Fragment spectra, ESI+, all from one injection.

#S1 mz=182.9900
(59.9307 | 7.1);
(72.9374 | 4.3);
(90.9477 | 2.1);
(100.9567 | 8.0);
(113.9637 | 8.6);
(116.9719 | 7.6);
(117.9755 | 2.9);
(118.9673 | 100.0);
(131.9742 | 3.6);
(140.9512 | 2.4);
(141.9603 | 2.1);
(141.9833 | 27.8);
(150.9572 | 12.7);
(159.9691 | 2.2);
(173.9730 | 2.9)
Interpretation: Likely inorganic or metal-containing ion. Retention 714 s.

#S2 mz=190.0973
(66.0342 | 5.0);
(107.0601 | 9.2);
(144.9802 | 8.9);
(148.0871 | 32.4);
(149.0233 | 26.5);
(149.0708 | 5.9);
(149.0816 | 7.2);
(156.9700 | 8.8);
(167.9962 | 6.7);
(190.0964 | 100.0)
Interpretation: C10H12N3O+; most likely C10H11N3O as [M+H]+. No structure assigned. Retention 714 s.

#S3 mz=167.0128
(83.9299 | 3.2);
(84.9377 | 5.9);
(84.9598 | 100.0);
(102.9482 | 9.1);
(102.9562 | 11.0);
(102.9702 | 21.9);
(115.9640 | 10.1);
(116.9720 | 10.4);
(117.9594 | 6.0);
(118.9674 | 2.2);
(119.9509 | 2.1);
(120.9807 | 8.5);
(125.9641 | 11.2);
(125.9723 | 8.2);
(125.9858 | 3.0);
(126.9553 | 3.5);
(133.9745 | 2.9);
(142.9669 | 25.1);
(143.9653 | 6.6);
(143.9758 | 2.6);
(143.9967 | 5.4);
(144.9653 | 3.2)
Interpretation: Likely inorganic or metal-containing ion. Retention 714 s.

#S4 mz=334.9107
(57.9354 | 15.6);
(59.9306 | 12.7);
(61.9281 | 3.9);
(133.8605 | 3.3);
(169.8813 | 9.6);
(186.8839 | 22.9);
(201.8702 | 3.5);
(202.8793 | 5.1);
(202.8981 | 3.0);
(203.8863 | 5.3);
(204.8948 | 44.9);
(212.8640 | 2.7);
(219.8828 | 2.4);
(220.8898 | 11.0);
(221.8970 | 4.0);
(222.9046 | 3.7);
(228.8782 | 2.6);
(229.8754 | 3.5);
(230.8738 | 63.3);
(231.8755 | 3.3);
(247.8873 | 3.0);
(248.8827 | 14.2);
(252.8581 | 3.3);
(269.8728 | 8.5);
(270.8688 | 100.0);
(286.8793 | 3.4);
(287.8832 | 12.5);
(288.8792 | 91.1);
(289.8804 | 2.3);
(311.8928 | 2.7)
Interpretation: Likely inorganic or metal-containing ion. Retention 715 s.

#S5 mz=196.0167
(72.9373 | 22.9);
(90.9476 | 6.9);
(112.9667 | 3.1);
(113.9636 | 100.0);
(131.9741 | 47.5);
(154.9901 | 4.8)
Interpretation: Likely inorganic or metal-containing ion. Retention 715 s.

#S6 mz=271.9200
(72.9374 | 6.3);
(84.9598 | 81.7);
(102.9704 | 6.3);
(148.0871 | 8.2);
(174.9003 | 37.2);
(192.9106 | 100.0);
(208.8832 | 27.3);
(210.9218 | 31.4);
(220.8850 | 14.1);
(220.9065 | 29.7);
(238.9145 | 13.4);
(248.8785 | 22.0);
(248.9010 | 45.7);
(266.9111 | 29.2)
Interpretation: Likely inorganic or metal-containing ion. Retention 716 s.

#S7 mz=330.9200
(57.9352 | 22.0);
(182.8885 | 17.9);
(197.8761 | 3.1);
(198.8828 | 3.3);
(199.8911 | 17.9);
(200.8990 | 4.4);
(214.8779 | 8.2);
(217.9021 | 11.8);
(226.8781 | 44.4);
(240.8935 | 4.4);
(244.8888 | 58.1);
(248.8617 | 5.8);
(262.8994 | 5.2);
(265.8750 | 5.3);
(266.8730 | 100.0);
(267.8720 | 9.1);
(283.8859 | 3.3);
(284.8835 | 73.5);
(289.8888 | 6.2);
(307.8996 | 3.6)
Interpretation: Likely inorganic or metal-containing ion. Retention 715 s.

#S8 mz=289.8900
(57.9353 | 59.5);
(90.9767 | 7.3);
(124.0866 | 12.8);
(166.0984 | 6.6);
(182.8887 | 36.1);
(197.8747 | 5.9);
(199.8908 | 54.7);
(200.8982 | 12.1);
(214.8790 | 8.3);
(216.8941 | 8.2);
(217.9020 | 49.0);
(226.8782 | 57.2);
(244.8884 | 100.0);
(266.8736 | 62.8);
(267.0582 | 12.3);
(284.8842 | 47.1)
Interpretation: Likely inorganic or metal-containing ion. Retention 715 s.

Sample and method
Instrument: Q Exactive
Study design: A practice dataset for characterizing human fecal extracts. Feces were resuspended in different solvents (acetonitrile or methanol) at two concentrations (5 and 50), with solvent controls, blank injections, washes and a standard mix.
Run type: blank
Title: Fecal characterization test dataset
